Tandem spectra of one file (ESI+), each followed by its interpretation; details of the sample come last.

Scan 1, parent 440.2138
[70.066] 65 (C4H8N+); [86.061] 14 (C4H8NO+); [98.919] 4; [116.071] 12 (C5H10NO2+); [127.087] 100 (C6H11N2O+); [155.081] 63 (C7H11N2O2+); [171.077] 10 (C7H11N2O3+); [173.092] 8 (C7H13N2O3+); [250.119] 4; [268.129] 8 (C12H18N3O4+); [286.139] 38 (C12H20N3O5+); [325.150] 15 (C14H21N4O5+); [383.192] 7 (C17H27N4O6+ (C2H3NO lost)); [440.215] 42 (precursor)
What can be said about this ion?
[M+H]+ of C19H29N5O7; a weak lead is NCC(=O)N1CCCC1C(=O)N1CC(O)CC1C(=O)NCC(=O)N1CCCC1C(=O)O or something close to it. Confidence 0.53. RT 0.9 min.
Ranked candidates for C19H29N5O7 [M+H]+: 0.41 NCC(=O)N1CCCC1C(=O)N1CC(O)CC1C(=O)NCC(=O)N1CCCC1C(=O)O; 0.59 none of these

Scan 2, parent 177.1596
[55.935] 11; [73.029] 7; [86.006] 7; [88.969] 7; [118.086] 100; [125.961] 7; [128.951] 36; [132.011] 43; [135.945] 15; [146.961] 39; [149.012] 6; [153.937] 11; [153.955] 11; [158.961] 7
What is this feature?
Likely formula C8H20N2O2 ([M+H]+, ion C8H21N2O2+). Some main peaks are unassigned, so the spectrum may be mixed. RT 0.9 min.

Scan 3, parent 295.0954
[56.050] 17 (C3H6N+); [74.024] 39 (C2H4NO2+); [75.027] 24 (C3H7S+); [84.045] 6 (C4H6NO+); [102.055] 11 (C4H8NO2+); [130.050] 6 (C5H8NO3+); [149.027] 16 (C5H9O3S+); [166.053] 100 (C5H12NO3S+); [167.057] 4; [168.065] 10 (C8H10NO3+); [214.071] 3; [231.097] 13 (C9H15N2O5+ (CH4OS lost)); [232.064] 7 (C9H14NO4S+ (CH5NO2 lost)); [295.095] 22 (precursor)
Which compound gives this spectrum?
[M+H]+ of C10H18N2O6S; best candidate, uncertain: gamma-Glutamyl-methionine sulfoxide, C[S+]([O-])CCC(NC(=O)CCC(N)C(=O)O)C(=O)O. Likely class: Carboxylic acids and derivatives. Confidence 0.55. RT 0.9 min.
Ranked candidates for C10H18N2O6S [M+H]+: 0.55 gamma-Glutamyl-methionine sulfoxide, C[S+]([O-])CCC(NC(=O)CCC(N)C(=O)O)C(=O)O; 0.04 C[S+]([O-])CCC(NC(=O)C(N)CCC(=O)O)C(=O)O; 0.41 none of these

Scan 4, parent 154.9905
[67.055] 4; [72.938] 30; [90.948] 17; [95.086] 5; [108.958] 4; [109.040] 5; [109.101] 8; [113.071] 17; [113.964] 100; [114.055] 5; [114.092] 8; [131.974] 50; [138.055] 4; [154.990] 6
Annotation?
Likely inorganic or metal-containing ion. Confidence 0.80. RT 0.9 min.

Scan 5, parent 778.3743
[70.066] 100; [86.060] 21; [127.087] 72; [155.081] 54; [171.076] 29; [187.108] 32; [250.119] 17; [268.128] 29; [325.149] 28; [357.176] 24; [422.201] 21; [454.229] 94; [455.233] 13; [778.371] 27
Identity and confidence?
By mass alone: 171.076 C7H11N2O3+, 86.060 C4H8NO+, 70.066 C4H8N+. Often a marker: 70.066 (proline immonium); isomers are possible. No formula scored well. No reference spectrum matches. RT 0.9 min.

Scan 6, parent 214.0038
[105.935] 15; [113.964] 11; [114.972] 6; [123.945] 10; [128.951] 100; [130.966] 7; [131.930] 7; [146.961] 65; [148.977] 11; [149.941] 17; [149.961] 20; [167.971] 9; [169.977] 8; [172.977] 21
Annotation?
Likely inorganic or metal-containing ion. Confidence 0.80. RT 0.9 min.

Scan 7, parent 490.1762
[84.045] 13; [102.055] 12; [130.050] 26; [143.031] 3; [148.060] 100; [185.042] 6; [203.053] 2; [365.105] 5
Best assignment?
Likely magnesium adduct ion: MgC17H30N4O11+. Confidence 0.56. RT 0.9 min.

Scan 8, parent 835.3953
[70.066] 100 (C4H8N+); [86.060] 23 (C4H8NO+); [127.087] 84 (C6H11N2O+); [155.081] 57 (C7H11N2O2+); [171.077] 36 (C7H11N2O3+); [244.129] 28 (C10H18N3O4+); [250.119] 10 (C12H16N3O3+); [268.129] 34; [325.149] 21; [365.104] 26; [414.197] 34; [422.205] 12; [511.250] 84; [835.392] 63 (precursor)
Annotation?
Likely formula C36H54N10O13 ([M+H]+, ion C36H55N10O13+). Confidence 0.81. RT 0.9 min.
Ranked candidates for C36H54N10O13 [M+H]+: 0.18 CC(NC(=O)C1CCCN1C(=O)CNC(=O)C1CC(O)CN1C(=O)C1CCCN1C(=O)CNC(=O)C1CC(O)CN1C(=O)C1CCCN1C(=O)CN)C(=O)NCC(=O)O (in silico); 0.82 none of these

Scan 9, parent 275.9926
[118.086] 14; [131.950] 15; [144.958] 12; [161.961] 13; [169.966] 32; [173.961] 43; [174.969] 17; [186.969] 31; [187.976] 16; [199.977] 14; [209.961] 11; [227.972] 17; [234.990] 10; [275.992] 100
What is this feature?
Likely inorganic or metal-containing ion. Confidence 0.80. RT 0.9 min.

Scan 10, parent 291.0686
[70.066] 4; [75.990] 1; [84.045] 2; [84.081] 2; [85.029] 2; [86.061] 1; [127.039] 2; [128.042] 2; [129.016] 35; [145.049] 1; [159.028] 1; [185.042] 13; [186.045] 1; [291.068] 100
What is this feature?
Losses from the precursor: C6H10O5 to 129.016. By mass alone: 127.039 C6H7O3+, 85.029 C4H5O2+, 84.081 C5H10N+, 70.066 C4H8N+. No formula scored well. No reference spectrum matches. RT 0.9 min.

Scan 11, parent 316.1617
[70.066] 8 (C4H8N+); [70.913] 9; [84.045] 100 (C4H6NO+); [101.071] 55 (C4H9N2O+); [128.082] 47 (C5H10N3O+); [129.066] 55 (C5H9N2O2+); [143.082] 23 (C6H11N2O2+); [146.092] 90 (C5H12N3O2+); [171.076] 68 (C7H11N2O3+); [173.961] 25; [185.961] 9; [215.972] 8; [233.982] 9; [275.992] 58
Best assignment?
Likely N2-Acetyl-glutaminyl-glutamamide, CC(=O)NC(CCC(N)=O)C(=O)NC(CCC(N)=O)C(N)=O or a close isomer (C12H21N5O5, [M+H]+). Confidence 0.74. RT 0.9 min.
Ranked candidates for C12H21N5O5 [M+H]+: 0.74 N2-Acetyl-glutaminyl-glutamamide, CC(=O)NC(CCC(N)=O)C(=O)NC(CCC(N)=O)C(N)=O; 0.26 none of these

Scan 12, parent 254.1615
[70.066] 1; [85.029] 1; [100.076] 1; [123.055] 1; [136.062] 2; [137.066] 1; [163.037] 1; [167.118] 1; [194.128] 14 (C10H16N3O+ (CH4N2O lost)); [195.113] 51 (C10H15N2O2+ (CH5N3 lost)); [196.116] 2; [225.979] 1; [237.135] 7 (C11H17N4O2+ (NH3 lost)); [254.161] 100 (precursor)
Best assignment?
[M+H]+ of C11H19N5O2; a weak lead is Verpacamide A, NC(N)=NCCCC1NC(=O)C2CCCN2C1=O or something close to it. Confidence 0.59. RT 0.9 min.
Ranked candidates for C11H19N5O2 [M+H]+: 0.59 Verpacamide A, NC(N)=NCCCC1NC(=O)C2CCCN2C1=O; 0.41 none of these

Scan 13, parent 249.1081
[74.061] 39 (C3H8NO+); [84.045] 22 (C4H6NO+); [85.029] 6 (C4H5O2+); [86.097] 6 (C5H12N+); [102.055] 26 (C4H8NO2+); [120.066] 100 (C4H10NO3+); [130.050] 18 (C5H8NO3+); [175.045] 15; [176.971] 5; [186.076] 6 (C8H12NO4+ (CH5NO2 lost)); [208.014] 6; [231.096] 22 (C9H15N2O5+ (H2O lost)); [232.081] 17 (C9H14NO6+ (NH3 lost)); [249.108] 17 (precursor)
Best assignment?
Likely gamma-glutamylthreonine, CC(O)C(NC(=O)CCC(N)C(=O)O)C(=O)O (C9H16N2O6, [M+H]+). Confidence 0.75. RT 0.9 min.
Ranked candidates for C9H16N2O6 [M+H]+: 0.75 gamma-glutamylthreonine, CC(O)C(NC(=O)CCC(N)C(=O)O)C(=O)O; 0.25 none of these

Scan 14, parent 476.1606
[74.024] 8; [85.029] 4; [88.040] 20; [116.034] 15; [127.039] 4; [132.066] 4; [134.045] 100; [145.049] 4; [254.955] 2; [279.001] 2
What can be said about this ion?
By mass alone: 116.034 C4H6NO3+, 88.040 C3H6NO2+, 74.024 C2H4NO2+. Ranked ion formulas (unconfirmed): C29H22N3O4+ 0.19. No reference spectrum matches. RT 0.8 min.

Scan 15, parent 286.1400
[61.029] 5 (C2H5O2+); [70.066] 67 (C4H8N+); [85.029] 63 (C4H5O2+); [86.061] 5 (C4H8NO+); [97.029] 8 (C5H5O2+); [127.039] 18 (C6H7O3+); [127.087] 100 (C6H11N2O+); [145.049] 54 (C6H9O4+); [155.081] 67 (C7H11N2O2+); [163.060] 16 (C6H11O5+); [173.092] 7 (C7H13N2O3+); [189.087] 16 (C7H13N2O4+ (C5H7NO lost)); [243.234] 4; [286.140] 32 (precursor)
Annotation?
Likely formula C12H19N3O5 ([M+H]+, ion C12H20N3O5+). Confidence 0.81. RT 0.9 min.
Ranked candidates for C12H19N3O5 [M+H]+: 0.44 Glycyl-prolyl-hydroxyproline, NCC(=O)N1CCCC1C(=O)N1CC(O)CC1C(=O)O; 0.16 Gly-Pro-Hyp, NCC(=O)N1CCCC1C(=O)N1CCC(O)C1C(=O)O; 0.40 none of these

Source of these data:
Organisms in the study include: Maribacter ulvicola strain DSM 15366, Algoriphagus sp. PR1, Zobellia uliginosa, Labrenzia sp. 011
This injection: extract: SPE with methanol steps (20, 50, 100%); medium: marine broth
Data set: SPE extracts of four marine bacteria cultured in marine broth
Keywords: Marine bacteria
